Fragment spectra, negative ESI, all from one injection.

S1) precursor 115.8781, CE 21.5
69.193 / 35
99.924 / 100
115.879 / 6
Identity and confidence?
Likely inorganic or metal-containing ion. This scan alone may not settle the call. The spectrum may be mixed. Eluted at 423 s.

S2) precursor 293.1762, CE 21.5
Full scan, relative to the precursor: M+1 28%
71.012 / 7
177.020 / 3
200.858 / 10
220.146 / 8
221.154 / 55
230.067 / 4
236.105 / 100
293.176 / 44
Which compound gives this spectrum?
Ion formula C17H25O4-; adduct and structure open. This scan alone may not settle the call. Eluted at 426 s.
Fragment ions: 221.154 C14H21O2-; 236.105 C13H16O4-•; 293.176 C17H25O4- precursor

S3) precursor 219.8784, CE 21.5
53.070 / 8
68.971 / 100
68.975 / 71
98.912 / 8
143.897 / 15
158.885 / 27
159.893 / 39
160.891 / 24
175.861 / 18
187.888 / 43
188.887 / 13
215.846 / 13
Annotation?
Likely inorganic or metal-containing ion. The spectrum may be mixed. Eluted at 428 s.

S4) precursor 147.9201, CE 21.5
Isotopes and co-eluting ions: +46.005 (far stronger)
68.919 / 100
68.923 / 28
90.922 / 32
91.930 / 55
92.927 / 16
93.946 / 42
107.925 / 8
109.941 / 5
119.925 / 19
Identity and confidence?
Likely inorganic or metal-containing ion. Eluted at 428 s.

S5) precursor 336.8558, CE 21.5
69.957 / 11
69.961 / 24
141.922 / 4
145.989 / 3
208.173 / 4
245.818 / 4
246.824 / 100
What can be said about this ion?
Likely inorganic or metal-containing ion. This scan alone may not settle the call. Eluted at 417 s.

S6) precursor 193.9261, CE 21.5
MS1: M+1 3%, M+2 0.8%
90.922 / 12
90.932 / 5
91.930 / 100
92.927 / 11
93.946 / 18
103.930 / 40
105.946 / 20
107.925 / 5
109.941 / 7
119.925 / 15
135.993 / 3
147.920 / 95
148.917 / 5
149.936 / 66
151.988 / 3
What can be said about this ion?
Likely inorganic or metal-containing ion. Eluted at 429 s.

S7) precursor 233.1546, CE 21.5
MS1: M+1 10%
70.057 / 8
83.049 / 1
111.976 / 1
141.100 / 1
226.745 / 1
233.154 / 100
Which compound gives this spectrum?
Tentative composition C15H21O2-. This scan alone may not settle the call. Eluted at 416 s.

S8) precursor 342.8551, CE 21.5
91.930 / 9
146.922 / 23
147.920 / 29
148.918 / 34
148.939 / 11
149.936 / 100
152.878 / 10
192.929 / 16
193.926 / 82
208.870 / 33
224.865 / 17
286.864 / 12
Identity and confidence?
Likely inorganic or metal-containing ion. Eluted at 422 s.

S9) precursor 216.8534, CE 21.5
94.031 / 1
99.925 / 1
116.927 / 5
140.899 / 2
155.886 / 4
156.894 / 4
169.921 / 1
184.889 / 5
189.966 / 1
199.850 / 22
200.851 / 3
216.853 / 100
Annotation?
Likely inorganic or metal-containing ion. Eluted at 421 s.

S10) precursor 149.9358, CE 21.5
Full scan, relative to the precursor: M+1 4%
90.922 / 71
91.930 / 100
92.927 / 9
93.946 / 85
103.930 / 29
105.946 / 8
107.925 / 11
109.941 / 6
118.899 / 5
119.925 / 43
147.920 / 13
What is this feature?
Likely inorganic or metal-containing ion. Eluted at 423 s.

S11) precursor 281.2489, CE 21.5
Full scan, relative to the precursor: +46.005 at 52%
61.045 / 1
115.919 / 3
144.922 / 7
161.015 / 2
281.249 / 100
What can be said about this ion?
Tentative composition C18H33O2-. Eluted at 417 s.

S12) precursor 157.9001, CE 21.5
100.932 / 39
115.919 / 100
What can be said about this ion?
Likely inorganic or metal-containing ion. Eluted at 422 s.

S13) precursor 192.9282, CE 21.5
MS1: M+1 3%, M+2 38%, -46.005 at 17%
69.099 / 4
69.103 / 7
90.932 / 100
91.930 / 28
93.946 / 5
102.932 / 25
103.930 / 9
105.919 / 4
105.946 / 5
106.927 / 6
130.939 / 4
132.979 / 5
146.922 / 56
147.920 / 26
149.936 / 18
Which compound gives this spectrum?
Likely inorganic or metal-containing ion. Eluted at 429 s.

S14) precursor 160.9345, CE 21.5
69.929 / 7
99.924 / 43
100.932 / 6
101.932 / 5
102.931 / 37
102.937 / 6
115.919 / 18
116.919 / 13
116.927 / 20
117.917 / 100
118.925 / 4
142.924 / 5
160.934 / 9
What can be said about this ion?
Likely inorganic or metal-containing ion. The spectrum may be mixed. Eluted at 426 s.

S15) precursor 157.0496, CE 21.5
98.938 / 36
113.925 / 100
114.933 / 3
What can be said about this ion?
Likely inorganic or metal-containing ion. The spectrum may be mixed. Eluted at 423 s.

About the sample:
Organism or sample type: Solanum lycopersicum
Mass spectrometer: Thermo Q Exactive Plus Orbitrap
Run details: extract: isopropanol/chloroform/methanol lipid extraction; treatment: control (no waterlogging); material: roots; strain: Moneymaker; method: C30 reversed phase, negative mode; chromatography: Reversed phase; Thermo Accucore C30 (150 x 2.1mm,2.6um)
Project: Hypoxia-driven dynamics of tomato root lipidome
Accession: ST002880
